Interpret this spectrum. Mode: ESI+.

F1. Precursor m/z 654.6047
283.264, 100 (C18H35O2+)
297.278, 63 (C19H37O2+)
654.606, 56 (precursor)
226.951, 51
269.247, 45 (C17H33O2+)
311.295, 42 (C20H39O2+)
158.964, 24
298.282, 15
284.265, 14
255.233, 14 (C16H31O2+)
243.942, 12
312.299, 12
107.967, 9
90.977, 9
285.272, 5
265.964, 4
197.970, 4
216.924, 4
-> Tentative composition C40H80NO5+. Class: Fatty Acyls. This scan alone may not settle the call. Retention 11.2 min.

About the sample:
Sample origin: Mus musculus
Instrument: impact
Preparation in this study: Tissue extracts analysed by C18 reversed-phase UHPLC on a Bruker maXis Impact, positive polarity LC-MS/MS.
Treatment: GBS colonization
Material: vagina
Method: C18 RP-UHPLC positive maXis Impact
Keywords: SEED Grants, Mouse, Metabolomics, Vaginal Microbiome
